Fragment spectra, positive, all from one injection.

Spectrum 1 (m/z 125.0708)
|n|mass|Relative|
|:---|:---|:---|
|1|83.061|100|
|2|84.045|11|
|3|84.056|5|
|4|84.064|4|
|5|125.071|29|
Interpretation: Likely formula C6H8N2O ([M+H]+, ion C6H9N2O+). Eluted at 5.2 min.
Fragment ions: 83.061 C4H7N2+ (loss of C2H2O); 84.045 C4H6NO+ (loss of C2H3N); 125.071 C6H9N2O+ precursor

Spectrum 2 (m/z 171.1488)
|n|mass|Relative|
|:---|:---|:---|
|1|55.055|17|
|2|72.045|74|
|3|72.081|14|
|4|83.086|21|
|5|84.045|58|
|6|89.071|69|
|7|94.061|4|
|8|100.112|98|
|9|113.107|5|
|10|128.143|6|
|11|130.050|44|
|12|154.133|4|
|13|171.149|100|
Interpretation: Likely formula C9H18N2O ([M+H]+, ion C9H19N2O+). Eluted at 5.2 min.
Fragment ions: 55.055 C4H7+; 72.045 C3H6NO+ (loss of C6H13N); 72.081 C4H10N+ (loss of C5H9NO); 83.086 C6H11+ (loss of C3H8N2O); 84.045 C4H6NO+ (loss of C5H13N); 89.071 C3H9N2O+ (loss of C6H10); 100.112 C6H14N+ (loss of C3H5NO); 113.107 C6H13N2+ (loss of C3H6O); 128.143 C8H18N+ (loss of HNCO); 171.149 C9H19N2O+ precursor

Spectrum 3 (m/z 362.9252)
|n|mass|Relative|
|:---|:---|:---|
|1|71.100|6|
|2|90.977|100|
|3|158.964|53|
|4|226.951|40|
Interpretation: Reads as inorganic or metal-containing ion. Eluted at 5.2 min.

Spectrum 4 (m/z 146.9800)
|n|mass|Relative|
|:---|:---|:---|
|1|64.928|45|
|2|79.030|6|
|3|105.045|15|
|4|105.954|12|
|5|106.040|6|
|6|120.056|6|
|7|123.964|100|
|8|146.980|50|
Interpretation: Reads as magnesium adduct ion (MgC2H4N2O2Cl+). Eluted at 5.3 min.

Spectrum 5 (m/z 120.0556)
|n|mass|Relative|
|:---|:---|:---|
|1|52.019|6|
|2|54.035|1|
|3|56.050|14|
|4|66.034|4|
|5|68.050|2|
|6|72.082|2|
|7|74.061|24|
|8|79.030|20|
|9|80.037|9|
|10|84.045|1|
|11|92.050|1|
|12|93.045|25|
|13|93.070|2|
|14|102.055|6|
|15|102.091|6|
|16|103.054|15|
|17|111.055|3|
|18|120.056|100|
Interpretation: Ion formula C6H6N3+; adduct and structure open. Possibly formed in the source. Eluted at 5.3 min.

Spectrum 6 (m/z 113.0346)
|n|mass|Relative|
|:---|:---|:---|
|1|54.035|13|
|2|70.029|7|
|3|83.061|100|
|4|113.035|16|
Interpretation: Likely formula C4H4N2O2 ([M+H]+, ion C4H5N2O2+). Much of the strong signal is not assigned to this ion. Eluted at 5.3 min.

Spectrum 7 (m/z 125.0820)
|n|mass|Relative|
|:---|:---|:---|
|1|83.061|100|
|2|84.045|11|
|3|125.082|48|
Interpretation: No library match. Formula candidates: C5H9N4+ 0.62. Top candidate: [M+H]+ of C5H8N4. Low-mass fragments fit 83.061 C4H7N2+. Eluted at 5.3 min.

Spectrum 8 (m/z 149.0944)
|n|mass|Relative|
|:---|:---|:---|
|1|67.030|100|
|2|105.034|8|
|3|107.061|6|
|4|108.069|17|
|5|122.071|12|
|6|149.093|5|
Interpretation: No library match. Formula: undetermined. Low-mass fragments fit 122.071 C6H8N3+, 107.061 C6H7N2+. Eluted at 5.3 min.

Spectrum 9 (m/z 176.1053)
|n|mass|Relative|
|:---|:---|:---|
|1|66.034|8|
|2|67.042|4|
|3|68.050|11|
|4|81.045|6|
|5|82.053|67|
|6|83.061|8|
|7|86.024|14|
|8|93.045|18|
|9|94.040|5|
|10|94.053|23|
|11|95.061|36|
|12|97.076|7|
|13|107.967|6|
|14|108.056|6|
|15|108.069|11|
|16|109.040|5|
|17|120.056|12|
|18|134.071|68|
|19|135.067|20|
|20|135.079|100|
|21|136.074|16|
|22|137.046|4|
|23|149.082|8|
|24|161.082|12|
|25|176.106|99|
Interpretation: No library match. Formula: undetermined. Low-mass fragments fit 135.067 C6H7N4+, 134.071 C7H8N3+, 120.056 C6H6N3+, 108.056 C5H6N3+, 97.076 C5H9N2+, 86.024 C3H4NO2+, 83.061 C4H7N2+, 68.050 C4H6N+, 66.034 C4H4N+. Eluted at 5.3 min.

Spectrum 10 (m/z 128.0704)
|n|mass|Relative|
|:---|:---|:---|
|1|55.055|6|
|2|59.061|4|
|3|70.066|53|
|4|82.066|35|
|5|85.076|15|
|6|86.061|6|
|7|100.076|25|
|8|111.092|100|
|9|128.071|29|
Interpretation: Ion formula C6H10NO2+; adduct and structure open. Eluted at 5.3 min.

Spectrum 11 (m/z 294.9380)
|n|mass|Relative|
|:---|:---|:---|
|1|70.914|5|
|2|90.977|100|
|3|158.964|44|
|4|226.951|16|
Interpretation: Reads as inorganic or metal-containing ion. Eluted at 5.4 min.

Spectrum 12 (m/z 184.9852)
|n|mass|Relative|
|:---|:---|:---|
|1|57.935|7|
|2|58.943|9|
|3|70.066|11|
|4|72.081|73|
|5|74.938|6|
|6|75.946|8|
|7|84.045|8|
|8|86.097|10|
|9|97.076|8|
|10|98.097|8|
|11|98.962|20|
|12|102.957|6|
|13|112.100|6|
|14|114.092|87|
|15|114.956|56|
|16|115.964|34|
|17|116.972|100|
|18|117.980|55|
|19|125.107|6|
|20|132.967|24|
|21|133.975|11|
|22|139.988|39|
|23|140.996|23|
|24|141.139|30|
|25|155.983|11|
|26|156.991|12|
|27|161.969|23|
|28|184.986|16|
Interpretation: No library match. Formula: undetermined. Mass differences fit CO to 156.991, CO2 to 140.996. Eluted at 5.4 min.

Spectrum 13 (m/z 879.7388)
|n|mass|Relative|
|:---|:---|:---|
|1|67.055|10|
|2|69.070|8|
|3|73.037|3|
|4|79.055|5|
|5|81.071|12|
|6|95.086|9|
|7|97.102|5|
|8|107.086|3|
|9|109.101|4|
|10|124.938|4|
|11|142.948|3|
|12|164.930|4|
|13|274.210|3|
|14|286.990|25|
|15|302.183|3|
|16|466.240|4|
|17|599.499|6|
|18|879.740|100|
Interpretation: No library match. Formula: undetermined. Low-mass fragments fit 109.101 C8H13+, 107.086 C8H11+, 97.102 C7H13+, 95.086 C7H11+, 81.071 C6H9+, 79.055 C6H7+, 69.070 C5H9+, 67.055 C5H7+. Eluted at 5.5 min.

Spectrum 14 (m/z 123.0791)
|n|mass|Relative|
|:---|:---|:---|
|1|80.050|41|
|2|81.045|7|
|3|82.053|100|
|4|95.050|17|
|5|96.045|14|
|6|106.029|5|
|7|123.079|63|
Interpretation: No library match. Formula: undetermined. Mass differences fit C2H4 to 95.050. Low-mass fragments fit 95.050 C6H7O+, 81.045 C4H5N2+, 80.050 C5H6N+. Eluted at 5.5 min.

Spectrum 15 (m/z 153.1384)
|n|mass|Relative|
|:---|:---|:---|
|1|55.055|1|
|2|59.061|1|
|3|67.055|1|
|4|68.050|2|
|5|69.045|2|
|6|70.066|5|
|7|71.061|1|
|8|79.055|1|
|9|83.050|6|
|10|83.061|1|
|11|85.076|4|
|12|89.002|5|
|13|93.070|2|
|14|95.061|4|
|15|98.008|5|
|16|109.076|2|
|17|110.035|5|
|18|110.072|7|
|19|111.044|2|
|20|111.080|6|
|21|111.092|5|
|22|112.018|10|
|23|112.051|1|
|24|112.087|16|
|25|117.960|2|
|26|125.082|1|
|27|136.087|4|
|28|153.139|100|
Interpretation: Tentative composition C9H17N2+. The call may need more than this one scan. Eluted at 5.5 min.

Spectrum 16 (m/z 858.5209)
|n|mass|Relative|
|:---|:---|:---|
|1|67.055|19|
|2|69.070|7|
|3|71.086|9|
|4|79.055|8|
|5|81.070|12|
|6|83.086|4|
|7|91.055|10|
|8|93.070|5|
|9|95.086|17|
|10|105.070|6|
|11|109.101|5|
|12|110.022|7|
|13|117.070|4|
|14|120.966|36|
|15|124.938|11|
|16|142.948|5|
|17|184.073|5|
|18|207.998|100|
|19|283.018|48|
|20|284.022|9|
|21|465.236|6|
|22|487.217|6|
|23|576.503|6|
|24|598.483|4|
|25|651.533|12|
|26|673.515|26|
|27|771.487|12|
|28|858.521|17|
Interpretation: Tentatively the lipid PS 40:6 (C46H78NO10P, [M+Na]+). This ion alone may not settle the call. Eluted at 5.5 min.
Fragment ions: 67.055 C5H7+; 69.070 C5H9+; 71.086 C5H11+; 79.055 C6H7+; 81.070 C6H9+; 83.086 C6H11+; 91.055 C7H7+; 93.070 C7H9+; 95.086 C7H11+; 105.070 C8H9+; 109.101 C8H13+; 110.022 C3H5NNaO2+; 117.070 C9H9+; 207.998 C3H8NNaO6P+; 771.487 C44H70NO8P+•; 858.521 C46H78NNaO10P+ precursor

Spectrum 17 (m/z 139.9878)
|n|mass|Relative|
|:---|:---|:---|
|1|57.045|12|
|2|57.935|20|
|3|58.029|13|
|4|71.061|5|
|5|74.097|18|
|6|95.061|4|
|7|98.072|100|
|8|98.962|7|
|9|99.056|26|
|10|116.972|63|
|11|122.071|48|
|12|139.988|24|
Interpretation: Reads as inorganic or metal-containing ion. This scan alone may not settle the call. Eluted at 5.6 min.

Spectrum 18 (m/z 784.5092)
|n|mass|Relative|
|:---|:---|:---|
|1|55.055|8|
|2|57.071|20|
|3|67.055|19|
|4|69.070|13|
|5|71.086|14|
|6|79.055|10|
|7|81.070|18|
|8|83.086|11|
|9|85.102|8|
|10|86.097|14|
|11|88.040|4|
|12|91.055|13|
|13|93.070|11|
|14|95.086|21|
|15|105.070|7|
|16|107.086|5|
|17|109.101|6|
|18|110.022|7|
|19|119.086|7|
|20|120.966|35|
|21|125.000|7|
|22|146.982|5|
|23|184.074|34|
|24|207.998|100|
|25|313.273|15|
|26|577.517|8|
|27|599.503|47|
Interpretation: Tentative composition C40H76NNaO10P+. Class: Glycerophospholipids. Eluted at 5.6 min.
Fragment ions: 55.055 C4H7+; 57.071 C4H9+; 67.055 C5H7+; 69.070 C5H9+; 71.086 C5H11+; 79.055 C6H7+; 81.070 C6H9+; 83.086 C6H11+; 85.102 C6H13+; 86.097 C5H12N+; 88.040 C3H6NO2+; 91.055 C7H7+; 93.070 C7H9+; 95.086 C7H11+; 105.070 C8H9+; 107.086 C8H11+; 109.101 C8H13+; 110.022 C3H5NNaO2+; 119.086 C9H11+; 146.982 C2H5NaO4P+; 207.998 C3H8NNaO6P+; 313.273 C19H37O3+; 577.517 C35H70NaO4+

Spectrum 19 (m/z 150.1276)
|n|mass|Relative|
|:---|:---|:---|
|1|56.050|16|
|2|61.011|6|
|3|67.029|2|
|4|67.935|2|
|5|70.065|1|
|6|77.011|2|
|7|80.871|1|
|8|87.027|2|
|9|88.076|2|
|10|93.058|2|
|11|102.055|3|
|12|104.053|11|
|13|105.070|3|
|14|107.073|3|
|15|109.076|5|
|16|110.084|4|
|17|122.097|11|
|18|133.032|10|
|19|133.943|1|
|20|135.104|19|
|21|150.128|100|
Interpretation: Tentative composition C10H16N+. Eluted at 5.6 min.
Fragment ions: 56.050 C3H6N+ (loss of C7H10); 70.065 C4H8N+ (loss of C6H8); 105.070 C8H9+ (loss of C2H7N); 107.073 C7H9N+•; 122.097 C8H12N+ (loss of C2H4); 135.104 C9H13N+•; 150.128 C10H16N+ precursor

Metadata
MS platform: Q Exactive Plus
Run type: pooled QC
Method: positive mode, C8 column, Q Exactive Plus
Project: Leishmania-8-13-2020-Hamster-liver-gut-spleen-negative
Accession: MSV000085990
